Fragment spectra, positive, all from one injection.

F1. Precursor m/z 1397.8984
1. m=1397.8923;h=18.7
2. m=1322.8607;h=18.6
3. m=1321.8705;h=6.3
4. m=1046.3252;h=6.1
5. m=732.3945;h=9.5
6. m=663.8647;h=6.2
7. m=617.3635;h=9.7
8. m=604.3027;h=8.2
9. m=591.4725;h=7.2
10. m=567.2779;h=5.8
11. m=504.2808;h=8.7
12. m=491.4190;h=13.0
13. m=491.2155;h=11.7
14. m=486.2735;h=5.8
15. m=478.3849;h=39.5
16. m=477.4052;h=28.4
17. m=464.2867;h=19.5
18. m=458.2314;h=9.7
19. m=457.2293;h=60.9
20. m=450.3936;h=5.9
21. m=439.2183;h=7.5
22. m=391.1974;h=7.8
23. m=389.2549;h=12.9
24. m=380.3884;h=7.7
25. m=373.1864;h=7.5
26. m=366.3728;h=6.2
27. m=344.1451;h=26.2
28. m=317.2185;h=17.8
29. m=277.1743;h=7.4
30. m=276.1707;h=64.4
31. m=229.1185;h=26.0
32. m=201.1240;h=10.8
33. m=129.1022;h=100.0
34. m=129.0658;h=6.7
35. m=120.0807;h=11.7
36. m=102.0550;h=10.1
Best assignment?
Small ions: 129.0658 C5H9N2O2+, 120.0807 C8H10N+, 102.0550 C4H8NO2+. Retention 8.0 min.

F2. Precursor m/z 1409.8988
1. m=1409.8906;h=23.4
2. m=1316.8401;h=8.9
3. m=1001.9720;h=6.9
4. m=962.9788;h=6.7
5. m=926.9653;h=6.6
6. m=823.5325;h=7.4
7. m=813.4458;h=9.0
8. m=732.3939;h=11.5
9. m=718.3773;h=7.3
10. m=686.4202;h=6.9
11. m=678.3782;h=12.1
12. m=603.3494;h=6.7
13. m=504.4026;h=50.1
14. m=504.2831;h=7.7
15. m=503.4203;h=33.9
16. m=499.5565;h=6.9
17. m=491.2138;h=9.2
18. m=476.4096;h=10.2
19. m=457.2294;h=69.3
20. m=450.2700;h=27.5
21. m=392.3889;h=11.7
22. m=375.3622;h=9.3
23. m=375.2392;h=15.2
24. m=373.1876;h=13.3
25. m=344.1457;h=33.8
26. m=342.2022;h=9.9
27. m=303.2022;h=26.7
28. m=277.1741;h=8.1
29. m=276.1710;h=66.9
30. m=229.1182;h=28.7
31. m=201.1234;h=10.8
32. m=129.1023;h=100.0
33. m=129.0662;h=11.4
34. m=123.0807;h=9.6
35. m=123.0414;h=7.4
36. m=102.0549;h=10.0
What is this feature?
Small ions: 129.1023 C6H13N2O+, 123.0807 C8H11O+, 102.0549 C4H8NO2+. Retention 8.0 min.

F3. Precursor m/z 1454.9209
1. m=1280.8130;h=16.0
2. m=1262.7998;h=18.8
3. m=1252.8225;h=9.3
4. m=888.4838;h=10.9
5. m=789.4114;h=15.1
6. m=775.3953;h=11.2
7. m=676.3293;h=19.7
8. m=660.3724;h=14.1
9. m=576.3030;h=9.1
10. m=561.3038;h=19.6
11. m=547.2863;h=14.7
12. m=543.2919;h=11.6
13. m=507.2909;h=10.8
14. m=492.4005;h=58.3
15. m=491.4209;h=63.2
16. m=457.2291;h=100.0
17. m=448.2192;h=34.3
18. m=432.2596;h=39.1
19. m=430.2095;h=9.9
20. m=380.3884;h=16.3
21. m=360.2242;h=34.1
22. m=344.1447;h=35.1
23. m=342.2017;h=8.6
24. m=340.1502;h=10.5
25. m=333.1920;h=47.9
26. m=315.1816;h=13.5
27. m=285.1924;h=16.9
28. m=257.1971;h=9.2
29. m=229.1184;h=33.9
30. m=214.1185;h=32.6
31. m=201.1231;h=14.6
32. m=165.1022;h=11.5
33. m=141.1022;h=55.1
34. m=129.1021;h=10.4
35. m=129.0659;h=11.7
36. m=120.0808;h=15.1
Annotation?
Small ions: 129.0659 C5H9N2O2+, 120.0808 C8H10N+. Often a marker: 120.0808 (phenylalanine immonium); isomers are possible. Retention 8.0 min.

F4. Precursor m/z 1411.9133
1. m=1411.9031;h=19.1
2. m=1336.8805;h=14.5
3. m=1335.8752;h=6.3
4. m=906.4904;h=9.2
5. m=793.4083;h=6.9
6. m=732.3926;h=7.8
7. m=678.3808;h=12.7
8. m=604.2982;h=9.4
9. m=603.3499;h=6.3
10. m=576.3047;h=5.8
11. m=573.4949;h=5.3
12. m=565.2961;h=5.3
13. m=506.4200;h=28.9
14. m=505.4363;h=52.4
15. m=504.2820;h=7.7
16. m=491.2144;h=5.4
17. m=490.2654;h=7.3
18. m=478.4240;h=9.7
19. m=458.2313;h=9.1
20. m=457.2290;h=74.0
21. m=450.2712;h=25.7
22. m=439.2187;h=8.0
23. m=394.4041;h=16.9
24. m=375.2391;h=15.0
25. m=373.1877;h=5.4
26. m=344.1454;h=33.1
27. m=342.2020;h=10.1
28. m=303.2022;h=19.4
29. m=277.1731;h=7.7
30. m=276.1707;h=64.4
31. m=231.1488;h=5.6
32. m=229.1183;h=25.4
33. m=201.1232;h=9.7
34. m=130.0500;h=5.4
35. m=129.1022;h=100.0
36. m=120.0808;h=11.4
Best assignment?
Precursor loses C2H5NO2 to 1336.8805. Small ions: 130.0500 C5H8NO3+, 120.0808 C8H10N+. Retention 8.1 min.

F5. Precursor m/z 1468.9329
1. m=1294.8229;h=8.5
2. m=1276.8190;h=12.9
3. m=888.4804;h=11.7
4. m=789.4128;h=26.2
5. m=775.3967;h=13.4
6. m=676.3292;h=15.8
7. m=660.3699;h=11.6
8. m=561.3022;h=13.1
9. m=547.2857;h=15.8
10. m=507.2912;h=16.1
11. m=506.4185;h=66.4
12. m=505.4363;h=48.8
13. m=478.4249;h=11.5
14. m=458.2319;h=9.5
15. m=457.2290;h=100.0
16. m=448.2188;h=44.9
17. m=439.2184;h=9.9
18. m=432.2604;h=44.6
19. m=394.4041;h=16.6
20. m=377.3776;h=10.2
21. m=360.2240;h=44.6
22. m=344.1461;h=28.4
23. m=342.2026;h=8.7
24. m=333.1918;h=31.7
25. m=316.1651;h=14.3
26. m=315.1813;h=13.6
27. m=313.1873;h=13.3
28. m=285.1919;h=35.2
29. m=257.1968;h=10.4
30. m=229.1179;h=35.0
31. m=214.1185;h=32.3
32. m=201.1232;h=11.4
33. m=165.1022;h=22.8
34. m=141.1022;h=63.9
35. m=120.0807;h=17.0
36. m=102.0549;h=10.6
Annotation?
Small ions: 120.0807 C8H10N+, 102.0549 C4H8NO2+. Often a marker: 120.0807 (phenylalanine immonium); isomers are possible. Retention 8.1 min.

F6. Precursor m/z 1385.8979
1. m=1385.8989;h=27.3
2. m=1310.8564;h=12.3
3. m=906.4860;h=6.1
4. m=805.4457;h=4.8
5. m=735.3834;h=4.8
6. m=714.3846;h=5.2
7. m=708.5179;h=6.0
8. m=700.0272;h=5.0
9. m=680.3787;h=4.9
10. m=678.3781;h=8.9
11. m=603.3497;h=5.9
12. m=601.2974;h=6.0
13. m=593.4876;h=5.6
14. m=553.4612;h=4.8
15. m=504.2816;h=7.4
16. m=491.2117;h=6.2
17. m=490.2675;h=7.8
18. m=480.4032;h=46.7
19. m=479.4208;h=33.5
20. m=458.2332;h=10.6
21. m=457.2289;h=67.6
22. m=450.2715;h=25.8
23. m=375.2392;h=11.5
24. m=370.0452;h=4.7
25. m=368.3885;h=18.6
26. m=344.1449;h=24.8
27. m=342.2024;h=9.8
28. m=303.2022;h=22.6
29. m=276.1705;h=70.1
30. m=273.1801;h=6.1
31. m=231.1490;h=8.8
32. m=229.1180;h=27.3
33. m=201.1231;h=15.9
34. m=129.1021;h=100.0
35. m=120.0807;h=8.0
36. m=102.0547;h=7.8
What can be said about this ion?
Small ions: 120.0807 C8H10N+, 102.0547 C4H8NO2+. Retention 8.1 min.

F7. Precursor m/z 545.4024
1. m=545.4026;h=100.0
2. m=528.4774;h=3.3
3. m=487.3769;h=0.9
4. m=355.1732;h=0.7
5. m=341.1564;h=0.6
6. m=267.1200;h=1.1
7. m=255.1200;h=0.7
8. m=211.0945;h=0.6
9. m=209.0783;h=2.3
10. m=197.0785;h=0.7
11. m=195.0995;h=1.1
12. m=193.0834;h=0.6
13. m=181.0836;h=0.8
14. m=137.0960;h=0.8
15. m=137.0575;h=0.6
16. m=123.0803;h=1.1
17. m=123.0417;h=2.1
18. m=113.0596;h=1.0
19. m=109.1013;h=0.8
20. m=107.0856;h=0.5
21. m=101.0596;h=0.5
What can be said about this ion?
C28H58NaO8+; most likely C28H58O8 as [M+Na]+. No structure assigned. Likely class: Organooxygen compounds. This ion alone may not settle the call. Retention 8.2 min.
Peak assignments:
- 101.0596 = C5H9O2+
- 107.0856 = C8H11+
- 109.1013 = C8H13+
- 113.0596 = C6H9O2+
- 123.0803 = C8H11O+
- 137.0960 = C9H13O+
- 545.4026 = precursor

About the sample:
Sample origin: Streptomyces sp.
Acquired on: Q Exactive
Study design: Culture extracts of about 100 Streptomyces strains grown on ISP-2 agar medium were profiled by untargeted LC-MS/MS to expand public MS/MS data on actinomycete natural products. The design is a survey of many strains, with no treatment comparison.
Run details: extract: methanol; medium: ISP-2 agar; material: culture extract; time: 14 days; method: C18 reversed phase, positive mode DDA, Q Exactive
Data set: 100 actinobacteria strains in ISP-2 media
